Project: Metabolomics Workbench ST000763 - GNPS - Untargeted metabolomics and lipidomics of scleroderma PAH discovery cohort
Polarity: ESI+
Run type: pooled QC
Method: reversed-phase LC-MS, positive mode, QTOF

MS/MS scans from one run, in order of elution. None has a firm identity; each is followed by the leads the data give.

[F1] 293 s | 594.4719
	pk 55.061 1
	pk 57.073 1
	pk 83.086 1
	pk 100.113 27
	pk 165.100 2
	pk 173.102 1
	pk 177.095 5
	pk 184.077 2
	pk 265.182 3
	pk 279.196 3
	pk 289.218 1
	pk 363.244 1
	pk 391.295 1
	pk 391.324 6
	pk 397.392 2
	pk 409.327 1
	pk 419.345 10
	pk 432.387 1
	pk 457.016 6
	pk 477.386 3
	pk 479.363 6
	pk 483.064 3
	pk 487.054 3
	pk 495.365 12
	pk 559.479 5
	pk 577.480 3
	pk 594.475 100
Ion formula probably C35H64NO6+. A better scan would help confirm this.

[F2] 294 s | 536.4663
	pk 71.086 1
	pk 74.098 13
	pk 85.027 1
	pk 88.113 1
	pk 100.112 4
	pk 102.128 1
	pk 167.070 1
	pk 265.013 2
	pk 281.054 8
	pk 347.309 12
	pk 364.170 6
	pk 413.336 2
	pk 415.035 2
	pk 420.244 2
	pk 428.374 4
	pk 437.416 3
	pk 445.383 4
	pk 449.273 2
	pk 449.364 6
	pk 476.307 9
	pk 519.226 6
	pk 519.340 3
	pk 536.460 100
Fragments with one fitting formula: 102.128 C6H16N+, 100.112 C6H14N+, 88.113 C5H14N+, 71.086 C5H11+.

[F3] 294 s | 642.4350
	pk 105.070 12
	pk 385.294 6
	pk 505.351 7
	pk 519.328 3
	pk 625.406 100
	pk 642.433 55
Fragments with one fitting formula: 105.070 C8H9+. Formula candidates: C36H61NNaO7+, score 0.82. If right, neutral C36H61NO7, [M+Na]+.

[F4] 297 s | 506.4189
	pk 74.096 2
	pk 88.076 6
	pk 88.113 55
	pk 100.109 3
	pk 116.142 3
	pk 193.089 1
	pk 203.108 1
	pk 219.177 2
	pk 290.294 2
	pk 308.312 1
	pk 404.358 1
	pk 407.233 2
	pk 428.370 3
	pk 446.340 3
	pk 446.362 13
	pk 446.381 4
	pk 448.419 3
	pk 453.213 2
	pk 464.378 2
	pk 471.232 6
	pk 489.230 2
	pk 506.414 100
Fragments with one fitting formula: 88.113 C5H14N+, 88.076 C4H10NO+. Formula candidates: C31H56NO4+, score 0.51.

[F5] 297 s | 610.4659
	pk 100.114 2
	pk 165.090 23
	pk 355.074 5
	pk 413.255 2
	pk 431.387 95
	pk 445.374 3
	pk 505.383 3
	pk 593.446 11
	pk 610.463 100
Formula candidates: C35H64NO7+, score 0.50.

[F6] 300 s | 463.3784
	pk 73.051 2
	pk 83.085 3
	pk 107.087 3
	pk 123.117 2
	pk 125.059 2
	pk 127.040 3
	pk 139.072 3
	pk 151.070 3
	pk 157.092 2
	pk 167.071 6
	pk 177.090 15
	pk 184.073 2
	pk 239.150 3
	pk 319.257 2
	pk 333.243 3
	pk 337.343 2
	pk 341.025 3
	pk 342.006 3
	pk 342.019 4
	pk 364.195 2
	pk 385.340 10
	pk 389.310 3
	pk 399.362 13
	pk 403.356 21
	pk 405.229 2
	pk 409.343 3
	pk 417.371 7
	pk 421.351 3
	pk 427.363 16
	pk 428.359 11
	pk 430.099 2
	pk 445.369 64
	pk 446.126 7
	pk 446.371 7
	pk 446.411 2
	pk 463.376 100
Mass differences fit H2O to 445.369, CH2O2 + H2O to 399.362. C29H51O4+; most likely C29H50O4 as [M+H]+. No structure assigned. A better scan would help confirm this. Estimated probability 0.82.
Chance of each structure for C29H50O4 [M+H]+: CC1=C(C)C(=O)C2(CCC(C)(O)CCCC(C)CCCC(C)CCCC(C)C)OC2(C)C1=O 0.11; Alpha-Tocospiro A, CC(=O)C1(O)C(C)=C(C)C(=O)C12CCC(C)(CCCC(C)CCCC(C)CCCC(C)C)O2 0.10; CC1=C(CCC(C)(O)CCCC(C)CCCC(C)CCCC(C)C)C(=O)C2(C)OC2(C)C1=O 0.10; CC(=O)C12OC(C)(CCCC(C)CCCC(C)CCCC(C)C)CCC1(O)C(=O)C(C)=C2C 0.05; CC1=C2CCC(C)(CCCC(C)CCCC(C)CCCC(C)C)OC23OC3(C)C(C)(O)C1=O 0.03; other 0.61

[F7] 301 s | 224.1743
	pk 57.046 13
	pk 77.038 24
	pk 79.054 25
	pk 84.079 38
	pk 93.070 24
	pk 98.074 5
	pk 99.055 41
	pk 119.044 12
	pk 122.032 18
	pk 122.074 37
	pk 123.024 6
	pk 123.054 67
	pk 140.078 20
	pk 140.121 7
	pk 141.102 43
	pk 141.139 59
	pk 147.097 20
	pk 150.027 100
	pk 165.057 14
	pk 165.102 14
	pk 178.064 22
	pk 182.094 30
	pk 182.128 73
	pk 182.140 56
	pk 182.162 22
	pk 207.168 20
Mass differences fit C3H6 to 182.128, C3H9N to 165.102. Fragments with one fitting formula: 141.139 C8H17N2+, 79.054 C6H7+.

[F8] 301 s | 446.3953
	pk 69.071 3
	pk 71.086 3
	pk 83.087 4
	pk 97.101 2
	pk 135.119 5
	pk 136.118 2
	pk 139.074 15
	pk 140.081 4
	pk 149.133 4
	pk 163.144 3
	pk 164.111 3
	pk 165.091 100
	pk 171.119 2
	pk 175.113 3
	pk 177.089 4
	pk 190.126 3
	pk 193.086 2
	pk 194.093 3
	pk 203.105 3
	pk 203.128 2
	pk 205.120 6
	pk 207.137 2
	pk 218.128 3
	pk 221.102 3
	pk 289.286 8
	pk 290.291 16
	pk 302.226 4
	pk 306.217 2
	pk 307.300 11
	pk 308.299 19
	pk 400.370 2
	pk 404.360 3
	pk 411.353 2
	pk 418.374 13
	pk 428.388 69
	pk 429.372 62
Mass differences fit NH3 to 429.372, H2O to 428.388. Formula candidates: C24H52N3O4+, score 0.23.

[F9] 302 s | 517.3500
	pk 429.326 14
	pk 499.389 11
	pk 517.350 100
Ion formula probably C29H50NaO6+. Another ion of the same compound would help confirm this.

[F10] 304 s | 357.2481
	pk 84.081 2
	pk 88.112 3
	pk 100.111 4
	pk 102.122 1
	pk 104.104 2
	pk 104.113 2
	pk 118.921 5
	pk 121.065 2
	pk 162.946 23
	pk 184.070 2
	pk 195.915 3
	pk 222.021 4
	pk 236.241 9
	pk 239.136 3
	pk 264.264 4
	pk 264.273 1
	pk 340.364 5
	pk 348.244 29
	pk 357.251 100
Fragments with one fitting formula: 121.065 C8H9O+, 88.112 C5H14N+, 84.081 C5H10N+.

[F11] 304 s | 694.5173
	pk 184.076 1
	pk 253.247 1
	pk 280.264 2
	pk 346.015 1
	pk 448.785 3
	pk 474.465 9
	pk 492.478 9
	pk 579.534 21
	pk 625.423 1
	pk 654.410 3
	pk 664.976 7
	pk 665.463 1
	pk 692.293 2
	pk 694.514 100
Formula candidates: C40H73NO6P+, score 0.32.

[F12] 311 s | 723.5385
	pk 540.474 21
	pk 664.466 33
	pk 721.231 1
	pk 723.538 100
Mass differences fit C3H9N to 664.466. A weak lead: SM 34:2;O2, C39H77N2O6P, [M+Na]+. Estimated probability 0.55.

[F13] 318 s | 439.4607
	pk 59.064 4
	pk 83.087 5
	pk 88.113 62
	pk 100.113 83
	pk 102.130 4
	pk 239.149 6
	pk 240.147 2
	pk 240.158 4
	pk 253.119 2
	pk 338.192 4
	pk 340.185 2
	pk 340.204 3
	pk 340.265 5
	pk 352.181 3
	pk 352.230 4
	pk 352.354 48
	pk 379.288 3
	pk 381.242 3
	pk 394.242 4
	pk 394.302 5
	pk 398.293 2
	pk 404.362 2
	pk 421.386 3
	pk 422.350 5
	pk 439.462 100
Ion formula probably C28H59N2O+. A better scan would help confirm this. Estimated probability 0.75.

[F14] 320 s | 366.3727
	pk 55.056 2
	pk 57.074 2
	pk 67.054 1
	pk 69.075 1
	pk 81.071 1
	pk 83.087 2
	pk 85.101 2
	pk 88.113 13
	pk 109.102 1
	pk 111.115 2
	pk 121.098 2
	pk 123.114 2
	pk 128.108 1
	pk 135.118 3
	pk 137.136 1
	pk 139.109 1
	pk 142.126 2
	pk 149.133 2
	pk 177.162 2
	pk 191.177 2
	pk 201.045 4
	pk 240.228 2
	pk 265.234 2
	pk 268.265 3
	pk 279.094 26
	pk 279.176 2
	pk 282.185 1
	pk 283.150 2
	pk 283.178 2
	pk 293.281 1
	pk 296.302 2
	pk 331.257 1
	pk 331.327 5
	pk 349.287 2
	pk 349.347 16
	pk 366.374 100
Mass differences fit NH3 to 349.347. Fragments with one fitting formula: 149.133 C11H17+, 135.118 C10H15+, 109.102 C8H13+, 85.101 C6H13+, 83.087 C6H11+.

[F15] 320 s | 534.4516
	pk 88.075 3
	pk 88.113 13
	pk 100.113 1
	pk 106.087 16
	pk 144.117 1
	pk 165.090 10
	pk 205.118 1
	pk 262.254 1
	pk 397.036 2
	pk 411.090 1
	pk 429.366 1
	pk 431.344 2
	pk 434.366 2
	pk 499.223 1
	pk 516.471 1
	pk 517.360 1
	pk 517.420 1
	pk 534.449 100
Fragments with one fitting formula: 106.087 C4H12NO2+, 88.113 C5H14N+, 88.075 C4H10NO+.

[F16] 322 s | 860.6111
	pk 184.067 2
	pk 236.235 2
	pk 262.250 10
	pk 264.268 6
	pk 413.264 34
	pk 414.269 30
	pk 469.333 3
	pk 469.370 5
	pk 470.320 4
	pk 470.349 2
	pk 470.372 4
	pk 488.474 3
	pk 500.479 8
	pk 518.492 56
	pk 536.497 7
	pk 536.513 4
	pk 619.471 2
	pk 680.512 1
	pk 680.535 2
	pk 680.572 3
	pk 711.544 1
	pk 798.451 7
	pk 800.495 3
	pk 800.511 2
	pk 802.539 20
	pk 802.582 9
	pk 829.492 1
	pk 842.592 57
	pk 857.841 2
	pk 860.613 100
Ion formula C46H86NO13+; adduct and structure open. Likely class: Sphingolipids. Estimated probability 0.99.
